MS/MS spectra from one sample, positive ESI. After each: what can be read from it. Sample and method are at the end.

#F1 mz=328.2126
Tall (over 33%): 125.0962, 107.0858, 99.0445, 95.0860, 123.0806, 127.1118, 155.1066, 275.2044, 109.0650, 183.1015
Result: Best ion formula, uncertain: C17H30NO5+. This ion alone may not settle the call. Retention 185 s.
Annotated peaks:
m/z 183.1015 C10H15O3+
m/z 155.1066 C9H15O2+
m/z 127.1118 C8H15O+
m/z 109.0650 C7H9O+
m/z 107.0858 C8H11+
m/z 99.0445 C5H7O2+
m/z 95.0860 C7H11+

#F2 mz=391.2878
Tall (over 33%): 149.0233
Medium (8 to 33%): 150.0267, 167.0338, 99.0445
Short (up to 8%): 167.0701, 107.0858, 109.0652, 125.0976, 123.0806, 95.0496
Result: Small ions: 109.0652 C7H9O+, 107.0858 C8H11+, 99.0445 C5H7O2+. Tentative formulas, best first: C21H43O4S+ 0.28. Retention 186 s.

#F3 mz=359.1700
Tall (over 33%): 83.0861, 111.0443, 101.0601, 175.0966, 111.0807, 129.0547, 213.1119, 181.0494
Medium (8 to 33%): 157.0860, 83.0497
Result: Neutral losses: C6H10O4 to 213.1119. Tentative formulas, best first: C17H27O8+ 0.86. If right, neutral C17H26O8, [M+H]+. If C17H27O8+: peaks explained: 213.1119 C11H17O4+, 181.0494 C9H9O4+, 175.0966 C8H15O4+, 157.0860 C8H13O3+, 129.0547 C6H9O3+, 111.0807 C7H11O+, 111.0443 C6H7O2+, 101.0601 C5H9O2+, 83.0861 C6H11+, 83.0497 C5H7O+. Retention 186 s.

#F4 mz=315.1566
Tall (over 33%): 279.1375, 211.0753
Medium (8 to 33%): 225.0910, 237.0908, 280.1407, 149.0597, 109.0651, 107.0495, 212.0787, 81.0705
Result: Best ion formula, uncertain: C17H24NaO4+. This ion alone may not settle the call. Retention 186 s.

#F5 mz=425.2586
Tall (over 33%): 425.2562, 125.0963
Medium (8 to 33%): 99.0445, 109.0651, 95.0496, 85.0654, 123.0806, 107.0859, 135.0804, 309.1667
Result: Small ions: 109.0651 C7H9O+, 107.0859 C8H11+, 99.0445 C5H7O2+, 95.0496 C6H7O+, 85.0654 C5H9O+. Tentative formulas, best first: C21H37N4O3S+ 0.08. Retention 186 s.

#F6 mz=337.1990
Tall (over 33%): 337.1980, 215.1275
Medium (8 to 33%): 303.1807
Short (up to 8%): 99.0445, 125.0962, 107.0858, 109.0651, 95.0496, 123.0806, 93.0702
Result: Small ions: 109.0651 C7H9O+, 107.0858 C8H11+, 99.0445 C5H7O2+, 95.0496 C6H7O+, 93.0702 C7H9+. Retention 189 s.

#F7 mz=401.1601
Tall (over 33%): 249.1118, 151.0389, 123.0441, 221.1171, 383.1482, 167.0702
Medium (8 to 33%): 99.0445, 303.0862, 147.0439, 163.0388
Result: Best ion formula, uncertain: C22H25O7+. A better scan would help confirm this. Retention 191 s.
Annotated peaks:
m/z 383.1482 C22H23O6+ (loss of H2O)
m/z 303.0862 C16H15O6+ (loss of C6H10O)
m/z 249.1118 C14H17O4+
m/z 221.1171 C13H17O3+
m/z 167.0702 C9H11O3+
m/z 163.0388 C9H7O3+
m/z 151.0389 C8H7O3+
m/z 147.0439 C9H7O2+
m/z 123.0441 C7H7O2+
m/z 99.0445 C5H7O2+

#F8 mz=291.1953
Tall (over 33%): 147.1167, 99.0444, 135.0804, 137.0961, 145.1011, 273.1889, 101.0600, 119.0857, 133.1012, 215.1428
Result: Likely formula C18H26O3 ([M+H]+, ion C18H27O3+). Retention 192 s.
Annotated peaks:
m/z 215.1428 C15H19O+ (loss of C3H8O2)
m/z 147.1167 C11H15+
m/z 145.1011 C11H13+
m/z 137.0961 C9H13O+
m/z 135.0804 C9H11O+
m/z 133.1012 C10H13+
m/z 119.0857 C9H11+
m/z 101.0600 C5H9O2+
m/z 99.0444 C5H7O2+

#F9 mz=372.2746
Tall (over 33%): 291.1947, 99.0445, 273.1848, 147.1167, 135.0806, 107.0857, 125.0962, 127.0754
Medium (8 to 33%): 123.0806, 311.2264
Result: Tentative formulas, best first: C20H38NO5+ 0.72. If C20H38NO5+: main product ions: 291.1947 C18H27O3+, 273.1848 C18H25O2+, 147.1167 C11H15+, 135.0806 C9H11O+, 127.0754 C7H11O2+, 107.0857 C8H11+, 99.0445 C5H7O2+. Retention 193 s.

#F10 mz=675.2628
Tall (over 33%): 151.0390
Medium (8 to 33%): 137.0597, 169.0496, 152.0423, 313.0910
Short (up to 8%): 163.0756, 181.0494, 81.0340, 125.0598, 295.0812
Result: Tentatively COc1cc(CC(CO)C(CO)Cc2ccc(OC3OC(COC(=O)c4ccc(O)c(OC)c4)C(O)C(O)C3O)c(OC)c2)ccc1O or a related isomer (C34H42O14, [M+H]+). Class: Lignan glycosides. Retention 194 s.
Annotated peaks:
m/z 313.0910 C14H17O8+
m/z 181.0494 C9H9O4+
m/z 169.0496 C8H9O4+
m/z 163.0756 C10H11O2+
m/z 151.0390 C8H7O3+
m/z 137.0597 C8H9O2+
m/z 81.0340 C5H5O+
Candidates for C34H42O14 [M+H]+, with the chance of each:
0.41 COc1cc(CC(CO)C(CO)Cc2ccc(OC3OC(COC(=O)c4ccc(O)c(OC)c4)C(O)C(O)C3O)c(OC)c2)ccc1O
0.59 something else

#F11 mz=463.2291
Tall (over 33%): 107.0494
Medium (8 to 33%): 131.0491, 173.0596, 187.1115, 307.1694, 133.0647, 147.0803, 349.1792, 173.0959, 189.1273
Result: Tentatively OCC1OC(OC(CCCCc2ccc(O)cc2)CCc2ccc(O)cc2)C(O)C(O)C1O or a related isomer (C25H34O8, [M+H]+). Retention 196 s.
Annotated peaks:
m/z 349.1792 C23H25O3+
m/z 189.1273 C13H17O+
m/z 187.1115 C13H15O+
m/z 173.0959 C12H13O+
m/z 173.0596 C11H9O2+
m/z 147.0803 C10H11O+
m/z 133.0647 C9H9O+
m/z 131.0491 C9H7O+
m/z 107.0494 C7H7O+

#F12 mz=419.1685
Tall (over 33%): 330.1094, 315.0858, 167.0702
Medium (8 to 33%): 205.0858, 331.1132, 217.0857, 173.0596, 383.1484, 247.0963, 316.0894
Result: Likely syringaresinol, COc1cc(C2OCC3C(c4cc(OC)c(O)c(OC)c4)OCC23)cc(OC)c1O or a close isomer (C22H26O8, [M+H]+). Retention 197 s.
Annotated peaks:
m/z 383.1484 C22H23O6+ (loss of 2 H2O)
m/z 330.1094 C18H18O6+•
m/z 315.0858 C17H15O6+
m/z 247.0963 C14H15O4+
m/z 217.0857 C13H13O3+
m/z 205.0858 C12H13O3+
m/z 173.0596 C11H9O2+
m/z 167.0702 C9H11O3+
Candidates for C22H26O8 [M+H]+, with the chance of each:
0.33 syringaresinol, COc1cc(C2OCC3C(c4cc(OC)c(O)c(OC)c4)OCC23)cc(OC)c1O
0.67 something else

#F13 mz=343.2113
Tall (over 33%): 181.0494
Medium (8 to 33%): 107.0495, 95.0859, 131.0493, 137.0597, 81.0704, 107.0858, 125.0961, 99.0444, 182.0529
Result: Best ion formula, uncertain: C18H31O6+. This ion alone may not settle the call. Retention 198 s.
Annotated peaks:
m/z 181.0494 C9H9O4+
m/z 137.0597 C8H9O2+
m/z 131.0493 C9H7O+
m/z 107.0858 C8H11+
m/z 107.0495 C7H7O+
m/z 99.0444 C5H7O2+
m/z 95.0859 C7H11+
m/z 81.0704 C6H9+

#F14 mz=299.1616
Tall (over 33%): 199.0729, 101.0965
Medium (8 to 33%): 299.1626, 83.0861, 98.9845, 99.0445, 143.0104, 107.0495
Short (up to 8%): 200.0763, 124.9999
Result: Tentatively Bis(2-butoxyethyl) hydrogen phosphate, CCCCOCCOP(=O)(O)OCCOCCCC (C12H27O6P, [M+H]+). Class: Organic phosphoric acids and derivatives. Retention 198 s.
Annotated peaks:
m/z 299.1626 C12H28O6P+ (precursor)
m/z 199.0729 C6H16O5P+
m/z 143.0104 C2H8O5P+
m/z 124.9999 C2H6O4P+
m/z 107.0495 C7H7O+
m/z 101.0965 C6H13O+
m/z 99.0445 C5H7O2+
m/z 98.9845 H4O4P+
m/z 83.0861 C6H11+
Candidates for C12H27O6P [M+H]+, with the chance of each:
0.56 Bis(2-butoxyethyl) hydrogen phosphate, CCCCOCCOP(=O)(O)OCCOCCCC
0.44 something else

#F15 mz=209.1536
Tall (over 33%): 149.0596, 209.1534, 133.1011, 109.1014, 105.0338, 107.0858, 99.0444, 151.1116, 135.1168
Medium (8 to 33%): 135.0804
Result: Likely formula C13H20O2 ([M+H]+, ion C13H21O2+). Retention 198 s.
Annotated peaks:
m/z 209.1534 C13H21O2+ (precursor)
m/z 151.1116 C10H15O+ (loss of C3H6O)
m/z 135.1168 C10H15+ (loss of C3H6O2)
m/z 135.0804 C9H11O+ (loss of C4H10O)
m/z 133.1011 C10H13+ (loss of C3H8O2)
m/z 109.1014 C8H13+
m/z 107.0858 C8H11+
m/z 105.0338 C7H5O+
m/z 99.0444 C5H7O2+
Candidates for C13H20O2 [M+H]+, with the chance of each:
0.07 CC(=O)C=CC12OC1(C)CCCC2(C)C
0.06 CC1=CC(=O)CC(C)(C)C1C=CC(C)O
0.87 something else

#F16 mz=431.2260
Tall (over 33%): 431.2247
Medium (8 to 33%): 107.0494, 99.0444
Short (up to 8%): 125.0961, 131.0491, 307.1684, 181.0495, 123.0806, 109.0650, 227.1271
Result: Small ions: 109.0650 C7H9O+, 107.0494 C7H7O+, 99.0444 C5H7O2+. Retention 199 s.

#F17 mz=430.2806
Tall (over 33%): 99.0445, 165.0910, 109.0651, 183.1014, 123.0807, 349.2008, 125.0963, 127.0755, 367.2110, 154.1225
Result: Tentative formulas, best first: C22H40NO7+ 0.76. If C22H40NO7+: fragment formulas: 367.2110 C20H31O6+, 349.2008 C20H29O5+, 183.1014 C10H15O3+, 165.0910 C10H13O2+, 154.1225 C9H16NO+, 127.0755 C7H11O2+, 109.0651 C7H9O+, 99.0445 C5H7O2+. Retention 200 s.

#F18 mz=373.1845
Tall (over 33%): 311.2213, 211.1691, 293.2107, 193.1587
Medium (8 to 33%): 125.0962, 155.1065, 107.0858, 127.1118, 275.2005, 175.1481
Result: Likely formula C18H28O8 ([M+H]+, ion C18H29O8+). A better scan would help confirm this. Retention 200 s.
Annotated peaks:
m/z 211.1691 C13H23O2+
m/z 193.1587 C13H21O+
m/z 175.1481 C13H19+
m/z 155.1065 C9H15O2+
m/z 127.1118 C8H15O+
m/z 107.0858 C8H11+

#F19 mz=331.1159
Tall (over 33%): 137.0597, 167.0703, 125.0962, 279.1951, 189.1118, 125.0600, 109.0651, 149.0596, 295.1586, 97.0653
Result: Small ions: 125.0600 C7H9O2+, 109.0651 C7H9O+, 97.0653 C6H9O+. Tentative formulas, best first: C11H24O9P+ 0.35; C18H19O6+ 0.21. Retention 201 s.

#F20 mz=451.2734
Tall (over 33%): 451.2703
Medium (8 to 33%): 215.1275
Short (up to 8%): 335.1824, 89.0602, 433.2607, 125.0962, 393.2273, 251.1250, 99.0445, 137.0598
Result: Small ions: 99.0445 C5H7O2+, 89.0602 C4H9O2+. Possible markers: 89.0602 (polyethylene glycol unit). Retention 201 s.

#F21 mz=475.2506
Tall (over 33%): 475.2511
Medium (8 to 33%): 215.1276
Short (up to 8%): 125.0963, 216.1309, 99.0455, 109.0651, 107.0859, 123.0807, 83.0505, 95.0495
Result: Likely formula C21H40O10 ([M+Na]+, ion C21H40NaO10+). This ion alone may not settle the call. Retention 201 s.
Annotated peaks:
m/z 475.2511 C21H40NaO10+ (precursor)
m/z 215.1276 C11H19O4+
m/z 109.0651 C7H9O+
m/z 107.0859 C8H11+
m/z 95.0495 C6H7O+

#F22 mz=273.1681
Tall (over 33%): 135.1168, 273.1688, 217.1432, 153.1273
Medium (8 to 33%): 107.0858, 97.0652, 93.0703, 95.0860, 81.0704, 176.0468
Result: Best ion formula, uncertain: C14H25O5+. A better scan would help confirm this. Retention 202 s.
Annotated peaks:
m/z 273.1688 C14H25O5+ (precursor)
m/z 217.1432 C11H21O4+ (loss of C3H4O)
m/z 153.1273 C10H17O+
m/z 135.1168 C10H15+
m/z 107.0858 C8H11+
m/z 97.0652 C6H9O+
m/z 95.0860 C7H11+
m/z 93.0703 C7H9+
m/z 81.0704 C6H9+

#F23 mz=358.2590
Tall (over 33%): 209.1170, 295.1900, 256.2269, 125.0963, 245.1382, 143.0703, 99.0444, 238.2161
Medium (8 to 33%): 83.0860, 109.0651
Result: Best ion formula, uncertain: C19H36NO5+. A better scan would help confirm this. Retention 202 s.
Annotated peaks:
m/z 295.1900 C17H27O4+ (loss of C2H9NO)
m/z 256.2269 C15H30NO2+
m/z 245.1382 C12H21O5+
m/z 238.2161 C15H28NO+
m/z 143.0703 C7H11O3+
m/z 109.0651 C7H9O+
m/z 99.0444 C5H7O2+
m/z 83.0860 C6H11+

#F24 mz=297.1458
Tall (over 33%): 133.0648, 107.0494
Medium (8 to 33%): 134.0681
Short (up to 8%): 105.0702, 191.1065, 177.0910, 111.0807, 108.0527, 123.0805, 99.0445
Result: Tentative formulas, best first: C12H26O6P+ 0.71; C14H21N2O5+ 0.21. If right, neutral C12H25O6P, [M+H]+. If C12H26O6P+: main product ions: 191.1065 C12H15O2+, 177.0910 C11H13O2+, 133.0648 C9H9O+, 111.0807 C7H11O+, 107.0494 C7H7O+, 105.0702 C8H9+. Retention 204 s.

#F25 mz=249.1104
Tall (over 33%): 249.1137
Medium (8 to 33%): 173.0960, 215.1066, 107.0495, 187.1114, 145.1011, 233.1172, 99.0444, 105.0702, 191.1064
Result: Small ions: 145.1011 C11H13+, 107.0495 C7H7O+, 105.0702 C8H9+, 99.0444 C5H7O2+. Retention 204 s.

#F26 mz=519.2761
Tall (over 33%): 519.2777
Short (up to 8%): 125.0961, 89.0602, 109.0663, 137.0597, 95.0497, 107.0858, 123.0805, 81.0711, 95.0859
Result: Best ion formula, uncertain: C23H44NaO11+. This ion alone may not settle the call. Retention 205 s.

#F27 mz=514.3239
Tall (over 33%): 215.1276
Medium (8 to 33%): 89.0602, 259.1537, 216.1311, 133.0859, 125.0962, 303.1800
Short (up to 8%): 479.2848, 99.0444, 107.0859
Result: Likely formula C23H44O11 ([M+NH4]+, ion C23H48NO11+). Retention 205 s.
Annotated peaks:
m/z 479.2848 C23H43O10+ (loss of H2O + NH3)
m/z 259.1537 C13H23O5+
m/z 215.1276 C11H19O4+
m/z 133.0859 C6H13O3+
m/z 107.0859 C8H11+
m/z 99.0444 C5H7O2+
m/z 89.0602 C4H9O2+

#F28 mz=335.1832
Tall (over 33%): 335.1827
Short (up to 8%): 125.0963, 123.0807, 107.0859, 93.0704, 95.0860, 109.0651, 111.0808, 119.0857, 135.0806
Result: Likely formula C17H28O5 ([M+Na]+, ion C17H28NaO5+). This ion alone may not settle the call. Retention 206 s.
Annotated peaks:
m/z 335.1827 C17H28NaO5+ (precursor)
m/z 135.0806 C9H11O+
m/z 119.0857 C9H11+
m/z 111.0808 C7H11O+
m/z 109.0651 C7H9O+
m/z 107.0859 C8H11+
m/z 95.0860 C7H11+
m/z 93.0704 C7H9+

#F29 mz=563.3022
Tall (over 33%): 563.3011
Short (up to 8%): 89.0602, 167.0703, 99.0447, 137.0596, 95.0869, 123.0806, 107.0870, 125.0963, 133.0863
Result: Best ion formula, uncertain: C25H48NaO12+. This ion alone may not settle the call. Retention 207 s.

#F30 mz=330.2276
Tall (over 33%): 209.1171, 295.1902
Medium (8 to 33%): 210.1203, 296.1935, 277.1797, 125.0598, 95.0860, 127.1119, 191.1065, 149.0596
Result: Likely formula C17H28O5 ([M+NH4]+, ion C17H32NO5+). Some main peaks are unassigned, so the spectrum may be mixed. Retention 207 s.

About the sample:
Source given for the study: environmental samples
MS platform: Q-Exactive
Preparation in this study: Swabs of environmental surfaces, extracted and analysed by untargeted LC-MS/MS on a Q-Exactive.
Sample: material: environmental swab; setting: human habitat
Study: MS Human Habitat Group 2
Accession: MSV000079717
